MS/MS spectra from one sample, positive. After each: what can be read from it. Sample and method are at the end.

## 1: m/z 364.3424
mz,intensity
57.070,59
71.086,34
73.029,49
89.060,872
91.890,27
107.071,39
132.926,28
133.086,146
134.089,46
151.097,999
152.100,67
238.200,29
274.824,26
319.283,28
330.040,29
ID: Tentatively 2-[2-(2-tetradecoxyethoxy)ethoxy]ethanol, CCCCCCCCCCCCCCOCCOCCOCCO or a related isomer (C20H42O4, [M+NH4]+). Class: Organooxygen compounds. RT = 395 s.
Fragment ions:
  m/z 151.097 C6H15O4+
  m/z 73.029 C3H5O2+
  m/z 57.070 C4H9+
Possible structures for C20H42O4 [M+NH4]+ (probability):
  2-[2-(2-tetradecoxyethoxy)ethoxy]ethanol, CCCCCCCCCCCCCCOCCOCCOCCO (51%)
  2-[2-(2-tetradecan-2-yloxyethoxy)ethoxy]ethanol, CCCCCCCCCCCCC(C)OCCOCCOCCO (5%)
  none of these (44%)

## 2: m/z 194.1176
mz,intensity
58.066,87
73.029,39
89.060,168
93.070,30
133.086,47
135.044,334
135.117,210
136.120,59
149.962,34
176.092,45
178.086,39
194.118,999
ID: Tentative composition C11H16NO2+. RT = 398 s.
Fragment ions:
  m/z 194.118 C11H16NO2+ (precursor)
  m/z 178.086 C10H12NO2+ (loss of CH4)
  m/z 135.117 C10H15+ (loss of CHNO2)
  m/z 135.044 C8H7O2+ (loss of C3H9N)
  m/z 93.070 C7H9+
  m/z 73.029 C3H5O2+
  m/z 58.066 C3H8N+
Possible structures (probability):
  (3-carboxyphenyl)methyl-trimethylazanium, C[N+](C)(C)Cc1cccc(C(=O)O)c1 as [M]+ (30%)
  (4-carboxyphenyl)methyl-trimethylazanium, C[N+](C)(C)Cc1ccc(C(=O)O)cc1 as [M]+ (17%)
  1,3-Benzodioxolylbutanamine, CCC(N)Cc1ccc2c(c1)OCO2 as [M+H]+ (7%)
  none of these (46%)

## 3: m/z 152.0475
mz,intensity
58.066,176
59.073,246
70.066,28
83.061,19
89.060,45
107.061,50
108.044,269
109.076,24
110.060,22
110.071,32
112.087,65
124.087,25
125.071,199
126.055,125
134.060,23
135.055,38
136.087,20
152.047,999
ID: The ion is C6H11KNO+. This ion alone may not settle the call. RT = 403 s

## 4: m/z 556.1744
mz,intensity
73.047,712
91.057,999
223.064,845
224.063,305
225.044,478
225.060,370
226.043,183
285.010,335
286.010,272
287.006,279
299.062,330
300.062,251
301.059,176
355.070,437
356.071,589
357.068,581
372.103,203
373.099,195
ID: Likely siloxane background ion. A better scan would help confirm this. RT = 404 s

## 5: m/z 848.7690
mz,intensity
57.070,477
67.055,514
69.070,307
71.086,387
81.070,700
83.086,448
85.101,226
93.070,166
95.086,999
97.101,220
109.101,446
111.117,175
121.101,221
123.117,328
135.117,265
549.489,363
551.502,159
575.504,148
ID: Tentative composition C53H102NO6+. RT = 407 s.
Fragment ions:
  m/z 575.504 C37H67O4+
  m/z 549.489 C35H65O4+
  m/z 135.117 C10H15+
  m/z 123.117 C9H15+
  m/z 121.101 C9H13+
  m/z 111.117 C8H15+
  m/z 109.101 C8H13+
  m/z 97.101 C7H13+
  m/z 95.086 C7H11+
  m/z 93.070 C7H9+
  m/z 85.101 C6H13+
  m/z 83.086 C6H11+
  m/z 81.070 C6H9+
  m/z 71.086 C5H11+
  m/z 69.070 C5H9+
  m/z 67.055 C5H7+
  m/z 57.070 C4H9+

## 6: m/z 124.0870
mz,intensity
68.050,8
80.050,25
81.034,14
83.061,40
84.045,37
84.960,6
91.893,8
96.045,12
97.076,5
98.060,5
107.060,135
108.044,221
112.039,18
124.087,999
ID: Ion C6H10N3+, likely [M+H]+ of C6H9N3; structure open. RT = 407 s

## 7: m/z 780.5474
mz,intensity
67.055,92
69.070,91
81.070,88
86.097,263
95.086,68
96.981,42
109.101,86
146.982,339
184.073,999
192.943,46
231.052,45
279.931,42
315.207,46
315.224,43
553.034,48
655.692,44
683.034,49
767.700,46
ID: Fragments with one fitting formula: 109.101 C8H13+, 95.086 C7H11+, 86.097 C5H12N+, 81.070 C6H9+, 69.070 C5H9+, 67.055 C5H7+. RT = 407 s

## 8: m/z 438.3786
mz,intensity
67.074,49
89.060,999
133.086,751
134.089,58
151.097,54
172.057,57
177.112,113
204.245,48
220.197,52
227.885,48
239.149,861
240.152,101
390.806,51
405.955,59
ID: Ion C23H52NO6+, likely [M+NH4]+ of C23H48O6; structure open. Class: Organooxygen compounds. RT = 407 s.
Fragment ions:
  m/z 239.149 C10H23O6+
  m/z 151.097 C6H15O4+
Possible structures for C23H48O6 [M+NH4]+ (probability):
  2-[2-[2-[2-(2-tridecoxyethoxy)ethoxy]ethoxy]ethoxy]ethanol, CCCCCCCCCCCCCOCCOCCOCCOCCOCCO (13%)
  CCCCCCCCCCCC(C)OCCOCCOCCOCCOCCO (in silico) (8%)
  CCCCCCCC(CCCCC)OCCOCCOCCOCCOCCO (3%)
  none of these (76%)

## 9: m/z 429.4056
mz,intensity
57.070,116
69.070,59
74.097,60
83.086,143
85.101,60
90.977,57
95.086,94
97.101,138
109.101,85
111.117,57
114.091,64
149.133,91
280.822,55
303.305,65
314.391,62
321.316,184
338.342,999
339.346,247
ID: The ion is C25H53N2O3+. A better scan would help confirm this. RT = 410 s.
Fragment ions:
  m/z 338.342 C22H44NO+ (loss of C3H9NO2)
  m/z 321.316 C22H41O+
  m/z 303.305 C22H39+
  m/z 149.133 C11H17+
  m/z 114.091 C6H12NO+
  m/z 111.117 C8H15+
  m/z 109.101 C8H13+
  m/z 97.101 C7H13+
  m/z 95.086 C7H11+
  m/z 85.101 C6H13+
  m/z 83.086 C6H11+
  m/z 74.097 C4H12N+
  m/z 69.070 C5H9+
  m/z 57.070 C4H9+

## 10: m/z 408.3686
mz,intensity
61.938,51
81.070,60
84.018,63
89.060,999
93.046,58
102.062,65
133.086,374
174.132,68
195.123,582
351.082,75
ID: Tentatively 2-[2-[2-(2-tetradecoxyethoxy)ethoxy]ethoxy]ethanol, CCCCCCCCCCCCCCOCCOCCOCCOCCO or a related isomer (C22H46O5, [M+NH4]+). Class: Organooxygen compounds. RT = 414 s.
Fragment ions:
  m/z 195.123 C8H19O5+
  m/z 81.070 C6H9+
Possible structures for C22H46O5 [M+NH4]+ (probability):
  2-[2-[2-(2-tetradecoxyethoxy)ethoxy]ethoxy]ethanol, CCCCCCCCCCCCCCOCCOCCOCCOCCO (62%)
  none of these (38%)

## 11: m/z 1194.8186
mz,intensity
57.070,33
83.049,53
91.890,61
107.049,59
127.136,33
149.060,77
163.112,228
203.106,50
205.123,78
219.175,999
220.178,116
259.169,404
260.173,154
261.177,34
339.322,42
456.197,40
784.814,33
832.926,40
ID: [M+NH4]+ of C73H108O12, probably Antioxidant 1010, CC(C)(C)c1cc(CCC(=O)OCC(COC(=O)CCc2cc(C(C)(C)C)c(O)c(C(C)(C)C)c2)(COC(=O)CCc2cc(C(C)(C)C)c(O)c(C(C)(C)C)c2)COC(=O)CCc2cc(C(C)(C)C)c(O)c(C(C)(C)C)c2)cc(C(C)(C)C)c1O. RT = 415 s.
Fragment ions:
  m/z 259.169 C17H23O2+
  m/z 219.175 C15H23O+ from *Cc1cc(C(C)(C)C)c(O)c(C(C)(C)C)c1
  m/z 205.123 C13H17O2+
  m/z 203.106 C13H15O2+
  m/z 163.112 C11H15O+
  m/z 149.060 C9H9O2+
  m/z 107.049 C7H7O+ hydroxybenzyl
  m/z 83.049 C5H7O+
Possible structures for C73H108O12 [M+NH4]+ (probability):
  Antioxidant 1010, CC(C)(C)c1cc(CCC(=O)OCC(COC(=O)CCc2cc(C(C)(C)C)c(O)c(C(C)(C)C)c2)(COC(=O)CCc2cc(C(C)(C)C)c(O)c(C(C)(C)C)c2)COC(=O)CCc2cc(C(C)(C)C)c(O)c(C(C)(C)C)c2)cc(C(C)(C)C)c1O (71%)
  none of these (29%)

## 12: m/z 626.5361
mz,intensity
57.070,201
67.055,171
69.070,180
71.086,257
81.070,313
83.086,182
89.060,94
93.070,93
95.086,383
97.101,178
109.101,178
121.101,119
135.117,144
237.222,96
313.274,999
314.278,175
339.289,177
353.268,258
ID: Ion C37H72NO6+, likely [M+NH4]+ of C37H68O6; structure open. Class: Glycerolipids. RT = 417 s.
Fragment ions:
  m/z 353.268 C21H37O4+
  m/z 339.289 C21H39O3+
  m/z 313.274 C19H37O3+
  m/z 237.222 C16H29O+
  m/z 135.117 C10H15+
  m/z 121.101 C9H13+
  m/z 109.101 C8H13+
  m/z 97.101 C7H13+
  m/z 95.086 C7H11+
  m/z 93.070 C7H9+
  m/z 83.086 C6H11+
  m/z 81.070 C6H9+
  m/z 71.086 C5H11+
  m/z 69.070 C5H9+
  m/z 67.055 C5H7+
  m/z 57.070 C4H9+

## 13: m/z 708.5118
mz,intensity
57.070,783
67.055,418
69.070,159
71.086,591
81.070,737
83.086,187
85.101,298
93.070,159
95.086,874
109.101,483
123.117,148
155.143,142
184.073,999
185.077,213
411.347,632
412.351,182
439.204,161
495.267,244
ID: Fragments with one fitting formula: 155.143 C10H19O+, 123.117 C9H15+, 109.101 C8H13+, 95.086 C7H11+, 93.070 C7H9+, 85.101 C6H13+, 83.086 C6H11+, 81.070 C6H9+, 71.086 C5H11+, 69.070 C5H9+, 67.055 C5H7+, 57.070 C4H9+. RT = 419 s

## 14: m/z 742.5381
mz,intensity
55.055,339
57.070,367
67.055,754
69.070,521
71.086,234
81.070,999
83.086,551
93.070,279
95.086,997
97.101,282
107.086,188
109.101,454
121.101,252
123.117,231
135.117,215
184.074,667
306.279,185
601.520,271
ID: Tentative composition C41H77NO8P+. RT = 421 s.
Fragment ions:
  m/z 601.520 C39H69O4+
  m/z 306.279 C20H36NO+
  m/z 184.074 C5H15NO4P+
  m/z 135.117 C10H15+
  m/z 123.117 C9H15+
  m/z 121.101 C9H13+
  m/z 109.101 C8H13+
  m/z 107.086 C8H11+
  m/z 97.101 C7H13+
  m/z 95.086 C7H11+
  m/z 93.070 C7H9+
  m/z 83.086 C6H11+
  m/z 81.070 C6H9+
  m/z 71.086 C5H11+
  m/z 69.070 C5H9+
  m/z 67.055 C5H7+
  m/z 57.070 C4H9+
  m/z 55.055 C4H7+

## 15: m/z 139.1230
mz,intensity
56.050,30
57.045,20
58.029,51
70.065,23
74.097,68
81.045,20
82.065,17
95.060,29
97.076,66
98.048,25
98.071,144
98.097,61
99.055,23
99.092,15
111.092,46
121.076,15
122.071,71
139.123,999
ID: Tentative composition C8H15N2+. A better scan would help confirm this. RT = 424 s.
Fragment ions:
  m/z 139.123 C8H15N2+ (precursor)
  m/z 111.092 C6H11N2+ (loss of C2H4)
  m/z 99.092 C5H11N2+ (loss of C3H4)
  m/z 98.097 C6H12N+ (loss of C2H3N)
  m/z 97.076 C5H9N2+ (loss of C3H6)
  m/z 95.060 C5H7N2+ (loss of C3H8)
  m/z 82.065 C5H8N+ (loss of C3H7N)
  m/z 81.045 C4H5N2+ (loss of C4H10)
  m/z 74.097 C4H12N+ (loss of C4H3N)
  m/z 70.065 C4H8N+ (loss of C4H7N)
  m/z 57.045 C2H5N2+ (loss of C6H10)
  m/z 56.050 C3H6N+ (loss of C5H9N)

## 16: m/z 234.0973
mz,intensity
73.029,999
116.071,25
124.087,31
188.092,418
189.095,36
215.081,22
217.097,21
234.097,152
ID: Ion C9H16NO6+, likely [M+H]+ of C9H15NO6; structure open. Class: Carboxylic acids and derivatives. A better scan would help confirm this. RT = 427 s.
Fragment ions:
  m/z 234.097 C9H16NO6+ (precursor)
  m/z 188.092 C8H14NO4+ (loss of CH2O2)
  m/z 73.029 C3H5O2+
Possible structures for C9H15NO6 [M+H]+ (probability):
  2-[bis(2-formyloxyethyl)amino]ethyl formate, O=COCCN(CCOC=O)CCOC=O (41%)
  3-[bis(2-formyloxyethyl)amino]propanoic acid, O=COCCN(CCOC=O)CCC(=O)O (4%)
  none of these (55%)

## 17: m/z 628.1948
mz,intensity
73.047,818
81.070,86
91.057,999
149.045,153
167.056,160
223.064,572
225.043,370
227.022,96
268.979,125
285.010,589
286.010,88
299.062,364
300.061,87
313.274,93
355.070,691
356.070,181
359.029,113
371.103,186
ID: Likely siloxane background ion. RT = 428 s

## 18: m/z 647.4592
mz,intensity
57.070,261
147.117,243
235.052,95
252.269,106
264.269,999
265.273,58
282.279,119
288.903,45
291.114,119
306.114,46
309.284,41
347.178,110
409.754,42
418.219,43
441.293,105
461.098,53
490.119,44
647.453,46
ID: The ion is C42H64O3P+. A better scan would help confirm this. Some main peaks are unassigned, so the spectrum may be mixed. RT = 432 s

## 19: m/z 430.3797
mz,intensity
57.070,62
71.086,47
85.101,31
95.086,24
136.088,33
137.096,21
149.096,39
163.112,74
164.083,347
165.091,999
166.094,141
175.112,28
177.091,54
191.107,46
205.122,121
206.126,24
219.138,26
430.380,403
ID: Fragments with one fitting formula: 165.091 C10H13O2+, 163.112 C11H15O+, 57.070 C4H9+. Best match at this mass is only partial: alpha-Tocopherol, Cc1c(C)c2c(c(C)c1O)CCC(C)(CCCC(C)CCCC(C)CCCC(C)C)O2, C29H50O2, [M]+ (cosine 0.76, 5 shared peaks). RT = 435 s

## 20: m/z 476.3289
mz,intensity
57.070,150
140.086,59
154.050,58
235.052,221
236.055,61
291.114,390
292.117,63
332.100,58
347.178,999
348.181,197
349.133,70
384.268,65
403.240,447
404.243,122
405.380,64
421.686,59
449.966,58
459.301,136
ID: [M+NH4]+ of C28H43O3P; best candidate, uncertain: bis(2,4-ditert-butylphenyl) hydrogen phosphite, CC(C)(C)c1ccc(OP(O)Oc2ccc(C(C)(C)C)cc2C(C)(C)C)c(C(C)(C)C)c1. Class: Benzene and substituted derivatives. RT = 440 s.
Fragment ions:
  m/z 403.240 C24H36O3P+ (loss of C4H11N)
  m/z 347.178 C20H28O3P+
  m/z 291.114 C16H20O3P+
  m/z 235.052 C12H12O3P+
  m/z 57.070 C4H9+
Possible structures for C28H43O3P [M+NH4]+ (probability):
  bis(2,4-ditert-butylphenyl) hydrogen phosphite, CC(C)(C)c1ccc(OP(O)Oc2ccc(C(C)(C)C)cc2C(C)(C)C)c(C(C)(C)C)c1 (57%)
  none of these (43%)

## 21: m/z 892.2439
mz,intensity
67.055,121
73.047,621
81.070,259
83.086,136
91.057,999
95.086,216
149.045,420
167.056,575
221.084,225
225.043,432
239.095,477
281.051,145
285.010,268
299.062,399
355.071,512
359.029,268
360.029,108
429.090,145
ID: Fragments with one fitting formula: 149.045 C5H9O5+, 95.086 C7H11+, 83.086 C6H11+, 81.070 C6H9+, 67.055 C5H7+. RT = 441 s

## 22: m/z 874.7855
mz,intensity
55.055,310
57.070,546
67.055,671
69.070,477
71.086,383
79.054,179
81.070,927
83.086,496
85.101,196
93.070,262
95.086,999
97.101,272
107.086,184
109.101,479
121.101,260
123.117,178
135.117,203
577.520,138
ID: Tentative composition C55H104NO6+. RT = 443 s.
Fragment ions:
  m/z 577.520 C37H69O4+
  m/z 135.117 C10H15+
  m/z 123.117 C9H15+
  m/z 121.101 C9H13+
  m/z 109.101 C8H13+
  m/z 107.086 C8H11+
  m/z 97.101 C7H13+
  m/z 95.086 C7H11+
  m/z 93.070 C7H9+
  m/z 85.101 C6H13+
  m/z 83.086 C6H11+
  m/z 81.070 C6H9+
  m/z 79.054 C6H7+
  m/z 71.086 C5H11+
  m/z 69.070 C5H9+
  m/z 67.055 C5H7+
  m/z 57.070 C4H9+
  m/z 55.055 C4H7+

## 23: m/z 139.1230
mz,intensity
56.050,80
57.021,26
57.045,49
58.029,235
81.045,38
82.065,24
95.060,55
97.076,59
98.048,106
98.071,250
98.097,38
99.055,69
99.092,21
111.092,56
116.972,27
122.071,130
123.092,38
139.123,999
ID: Tentative composition C8H15N2+. The call may need more than this one scan. RT = 445 s

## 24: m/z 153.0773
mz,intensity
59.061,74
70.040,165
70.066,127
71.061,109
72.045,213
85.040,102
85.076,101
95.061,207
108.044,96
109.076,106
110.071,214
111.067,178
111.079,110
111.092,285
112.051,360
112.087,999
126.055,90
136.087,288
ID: Tentative composition C6H9N4O+. RT = 446 s.
Fragment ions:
  m/z 112.051 C4H6N3O+ (loss of C2H3N)
  m/z 111.067 C4H7N4+ (loss of C2H2O)
  m/z 110.071 C5H8N3+ (loss of HNCO)
  m/z 95.061 C5H7N2+ (loss of CH2N2O)
  m/z 85.076 C4H9N2+ (loss of C2N2O)
  m/z 85.040 C3H5N2O+ (loss of C3H4N2)
  m/z 72.045 C3H6NO+ (loss of C3H3N3)
  m/z 71.061 C3H7N2+ (loss of C3H2N2O)
  m/z 70.066 C4H8N+ (loss of C2HN3O)
  m/z 59.061 C2H7N2+ (loss of C4H2N2O)

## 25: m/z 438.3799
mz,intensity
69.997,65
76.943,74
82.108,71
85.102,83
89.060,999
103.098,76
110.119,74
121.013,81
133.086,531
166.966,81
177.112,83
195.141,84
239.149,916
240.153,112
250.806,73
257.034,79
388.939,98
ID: Ion C23H52NO6+, likely [M+NH4]+ of C23H48O6; structure open. Class: Organooxygen compounds. RT = 453 s.
Fragment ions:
  m/z 239.149 C10H23O6+
  m/z 121.013 C3H5O5+
  m/z 85.102 C6H13+
Possible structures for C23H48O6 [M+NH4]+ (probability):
  2-[2-[2-[2-(2-tridecoxyethoxy)ethoxy]ethoxy]ethoxy]ethanol, CCCCCCCCCCCCCOCCOCCOCCOCCOCCO (13%)
  CCCCCCCCCCCC(C)OCCOCCOCCOCCOCCO (in silico) (8%)
  CCCCCCCC(CCCCC)OCCOCCOCCOCCOCCO (3%)
  none of these (76%)

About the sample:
MS platform: Q Exactive
Run type: blank
Method: no injection blank
